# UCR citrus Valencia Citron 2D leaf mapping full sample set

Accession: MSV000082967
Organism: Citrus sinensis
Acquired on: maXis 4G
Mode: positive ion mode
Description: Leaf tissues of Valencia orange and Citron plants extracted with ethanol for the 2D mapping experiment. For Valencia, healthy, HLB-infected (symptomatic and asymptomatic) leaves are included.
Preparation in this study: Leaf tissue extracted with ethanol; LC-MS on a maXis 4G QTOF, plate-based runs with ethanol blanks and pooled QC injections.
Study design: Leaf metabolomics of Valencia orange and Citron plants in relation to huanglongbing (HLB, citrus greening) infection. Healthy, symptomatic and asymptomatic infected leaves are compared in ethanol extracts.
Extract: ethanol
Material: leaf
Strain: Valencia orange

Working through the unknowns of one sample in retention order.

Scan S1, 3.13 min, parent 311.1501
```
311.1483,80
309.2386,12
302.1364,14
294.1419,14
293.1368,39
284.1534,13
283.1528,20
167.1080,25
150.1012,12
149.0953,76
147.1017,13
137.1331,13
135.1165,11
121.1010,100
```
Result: Likely formula C16H22O6 ([M+H]+, ion C16H23O6+).

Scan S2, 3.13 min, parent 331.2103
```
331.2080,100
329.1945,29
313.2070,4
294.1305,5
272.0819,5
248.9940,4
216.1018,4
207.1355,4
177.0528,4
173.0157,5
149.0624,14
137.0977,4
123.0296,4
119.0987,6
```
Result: Best ion formula, uncertain: C15H32NaO6+. This ion alone may not settle the call.

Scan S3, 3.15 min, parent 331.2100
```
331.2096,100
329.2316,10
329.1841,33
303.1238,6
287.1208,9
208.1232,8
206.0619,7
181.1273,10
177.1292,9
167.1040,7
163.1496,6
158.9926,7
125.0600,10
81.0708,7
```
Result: Best ion formula, uncertain: C15H32NaO6+. This ion alone may not settle the call.

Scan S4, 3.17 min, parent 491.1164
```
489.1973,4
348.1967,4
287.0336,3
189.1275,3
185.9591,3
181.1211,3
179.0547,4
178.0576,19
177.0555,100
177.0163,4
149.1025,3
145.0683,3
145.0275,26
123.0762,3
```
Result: Best ion formula, uncertain: C23H23O12+. This scan alone may not settle the call. Estimated probability 0.72.
Fragment ions: 179.0547 C6H11O6+; 177.0555 C10H9O3+

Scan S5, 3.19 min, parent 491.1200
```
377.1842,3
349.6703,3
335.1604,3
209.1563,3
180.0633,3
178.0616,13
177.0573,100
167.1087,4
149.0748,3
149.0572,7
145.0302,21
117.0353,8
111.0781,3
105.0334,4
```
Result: Best ion formula, uncertain: C23H23O12+. This scan alone may not settle the call. Much of the strong signal is not assigned to this ion.

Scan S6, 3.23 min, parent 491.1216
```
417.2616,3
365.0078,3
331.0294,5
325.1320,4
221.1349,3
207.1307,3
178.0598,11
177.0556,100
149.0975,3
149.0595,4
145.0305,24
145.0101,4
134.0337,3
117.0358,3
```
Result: Best ion formula, uncertain: C23H23O12+. This scan alone may not settle the call. Estimated probability 0.82.
Fragment ions: 331.0294 C12H11O11+ (loss of C11H12O); 177.0556 C10H9O3+; 149.0595 C9H9O2+

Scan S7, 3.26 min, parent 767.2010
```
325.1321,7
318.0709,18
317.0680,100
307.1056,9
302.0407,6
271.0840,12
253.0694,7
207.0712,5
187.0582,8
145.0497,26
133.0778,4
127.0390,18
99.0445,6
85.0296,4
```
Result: Likely formula C34H38O20 ([M+H]+, ion C34H39O20+). Estimated probability 0.83.
Fragment ions: 317.0680 C16H13O7+; 307.1056 C12H19O9+; 271.0840 C12H15O7+; 145.0497 C6H9O4+; 127.0390 C6H7O3+; 99.0445 C5H7O2+; 85.0296 C4H5O2+
Structure candidates for C34H38O20 [M+H]+, most likely first: COc1cc(-c2oc3cc(O)cc(O)c3c(=O)c2OC2OC(COC(=O)CC(C)(O)CC(=O)O)C(O)C(O)C2OC2OC(C)C(=O)C(O)C2O)ccc1O (in silico) (11%); something else (89%)

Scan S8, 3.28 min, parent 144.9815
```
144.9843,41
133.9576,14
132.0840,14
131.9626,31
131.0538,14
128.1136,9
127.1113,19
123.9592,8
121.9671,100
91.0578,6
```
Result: Reads as inorganic or metal-containing ion. Estimated probability 0.80.
